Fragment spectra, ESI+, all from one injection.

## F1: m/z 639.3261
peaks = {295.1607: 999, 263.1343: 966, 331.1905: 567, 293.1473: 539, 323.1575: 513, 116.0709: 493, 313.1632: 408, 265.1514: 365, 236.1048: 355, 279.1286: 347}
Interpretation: Best ion formula, uncertain: C30H47N4O11+. (p = 0.71). RT = 4.0 min.
Peaks:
- 116.0709: C5H10NO2+
- 263.1343: C9H19N4O5+
- 279.1286: C9H19N4O6+
- 295.1607: C10H23N4O6+
Candidates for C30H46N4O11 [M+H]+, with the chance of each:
- CC(C)CC(NC(=O)C(NCC(=O)C(O)C(O)C(O)CO)C(C)O)C(=O)NC(Cc1ccccc1)C(=O)N1CCCC1C(=O)O (in silico): 11%
- CCC(C)C(NC(=O)C(NCC(=O)C(O)C(O)C(O)CO)C(C)O)C(=O)NC(Cc1ccccc1)C(=O)N1CCCC1C(=O)O (in silico): 6%
- not listed: 83%

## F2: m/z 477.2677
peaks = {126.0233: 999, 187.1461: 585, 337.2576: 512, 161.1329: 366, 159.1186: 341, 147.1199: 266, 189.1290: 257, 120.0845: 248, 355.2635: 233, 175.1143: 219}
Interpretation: C24H37N4O6+; most likely C24H36N4O6 as [M+H]+. No structure assigned. RT = 4.1 min

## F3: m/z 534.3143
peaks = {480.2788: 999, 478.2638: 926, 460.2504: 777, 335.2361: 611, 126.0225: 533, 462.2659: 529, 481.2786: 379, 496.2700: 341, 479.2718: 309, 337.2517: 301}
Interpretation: Best ion formula, uncertain: C26H48NO8S+. Another ion of the same compound would help confirm this. (p = 0.51). RT = 4.2 min.
Peaks:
- 126.0225: C2H8NO3S+
- 462.2659: C26H40NO4S+ (H8O4 lost)
- 479.2718: C23H43O8S+ (C3H5N lost)
- 480.2788: C26H42NO5S+ (3 H2O lost)
- 481.2786: C23H45O8S+ (C3H3N lost)

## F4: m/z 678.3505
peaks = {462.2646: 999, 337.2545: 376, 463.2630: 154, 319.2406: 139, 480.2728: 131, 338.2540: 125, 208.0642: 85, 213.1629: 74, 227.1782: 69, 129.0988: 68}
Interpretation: [M+H]+ of C32H55NO12S; a weak lead is CC(CCC(=O)NCCS(=O)(=O)O)C1CCC2C3C(O)CC4CC(OC5OC(CO)C(O)C(O)C5O)CCC4(C)C3CC(O)C12C or something close to it. Likely class: Steroids and steroid derivatives. (p = 0.52). RT = 4.3 min.
Peaks:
- 208.0642: C7H14NO4S+
- 213.1629: C16H21+
- 227.1782: C17H23+
- 319.2406: C24H31+
- 463.2630: C26H39O7+
Candidates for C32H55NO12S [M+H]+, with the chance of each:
- CC(CCC(=O)NCCS(=O)(=O)O)C1CCC2C3C(O)CC4CC(OC5OC(CO)C(O)C(O)C5O)CCC4(C)C3CC(O)C12C: 43%
- not listed: 57%

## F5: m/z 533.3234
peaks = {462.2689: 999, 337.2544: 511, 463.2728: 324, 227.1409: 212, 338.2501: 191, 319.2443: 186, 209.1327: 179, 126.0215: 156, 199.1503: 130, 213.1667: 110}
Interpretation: [M+NH4]+ of C26H45NO7S, probably Taurocholic acid, CC(CCC(=O)NCCS(=O)(=O)O)C1CCC2C3C(O)CC4CC(O)CCC4(C)C3CC(O)C12C. Likely class: Steroids and steroid derivatives. (p = 0.71). RT = 4.3 min.
Peaks:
- 126.0215: C2H8NO3S+
- 199.1503: C12H23S+
- 213.1667: C13H25S+
- 462.2689: C26H40NO4S+ (H9NO3 lost)
Candidates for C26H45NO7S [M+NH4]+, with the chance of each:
- Taurocholic acid, CC(CCC(=O)NCCS(=O)(=O)O)C1CCC2C3C(O)CC4CC(O)CCC4(C)C3CC(O)C12C: 71%
- CC(CCC(=O)NCCS(=O)(=O)O)C1CCC2C3(O)CCC4CC(O)CCC4(C)C3CC(O)C12C: 7%
- CC1CC(O)CC2CC(O)C3C(CC(O)C4(C)C(C(C)CCC(=O)NCCS(=O)(=O)O)CCC34)C12: 5%
- CC(CCC(=O)NCCS(=O)(=O)O)C1CCC2C3CC(O)C4CC(O)CCC4(C)C3CC(O)C12C: 3%
- CC(CCC(=O)NCCS(=O)(=O)O)C1CCC2(O)C3C(O)CC4CC(O)CCC4(C)C3CCC12C: 3%
- not listed: 11%

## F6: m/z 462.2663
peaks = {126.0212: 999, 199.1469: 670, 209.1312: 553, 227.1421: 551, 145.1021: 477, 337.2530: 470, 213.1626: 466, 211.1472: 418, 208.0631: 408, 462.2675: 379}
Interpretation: Best ion formula, uncertain: C26H40NO4S+. Possibly formed in the source. (p = 0.64). RT = 4.3 min.
Peaks:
- 126.0212: C2H8NO3S+
- 145.1021: C11H13+
- 199.1469: C15H19+
- 208.0631: C7H14NO4S+
- 209.1312: C16H17+
- 211.1472: C16H19+
- 213.1626: C16H21+
- 227.1421: C16H19O+
- 462.2675: C26H40NO4S+ (precursor)

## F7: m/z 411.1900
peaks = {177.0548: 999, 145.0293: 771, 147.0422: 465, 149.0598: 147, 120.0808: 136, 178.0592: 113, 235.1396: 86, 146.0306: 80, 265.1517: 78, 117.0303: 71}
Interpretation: [M+H]+ of C23H26N2O5, probably COc1cc(C=CC(=O)NCCCCNC(=O)C=Cc2ccc(O)cc2)ccc1O. Likely class: Cinnamic acids and derivatives. (p = 0.76). RT = 4.3 min.
Peaks:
- 117.0303: C3H5N2O3+
- 120.0808: C8H10N+
- 145.0293: C9H5O2+
- 147.0422: C9H7O2+ coumaroyl acylium
- 149.0598: C9H9O2+
- 177.0548: C10H9O3+ feruloyl acylium
- 265.1517: C14H21N2O3+
Candidates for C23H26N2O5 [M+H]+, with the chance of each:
- COc1cc(C=CC(=O)NCCCCNC(=O)C=Cc2ccc(O)cc2)ccc1O: 76%
- not listed: 24%

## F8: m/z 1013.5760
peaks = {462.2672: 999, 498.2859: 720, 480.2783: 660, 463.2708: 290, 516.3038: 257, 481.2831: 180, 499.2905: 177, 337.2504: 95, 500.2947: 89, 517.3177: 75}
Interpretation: Best ion formula, uncertain: C52H89N2O13S2+. Another ion of the same compound would help confirm this. (p = 0.64). RT = 4.5 min

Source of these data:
Source: Mus musculus
Acquired on: maXis
Sample metadata: method: C18 reverse phase, ESI positive, maXis Impact HD; material: jejunum; extract: methanol-water (7:3); treatment: gavage of phenylalanocholic, leucocholic and tyrosocholic acid mix; health: healthy; background: antibiotic treated (ampicillin, vancomycin, neomycin, metronidazole)
Project: Antibiotic Mice All Tissue
Repository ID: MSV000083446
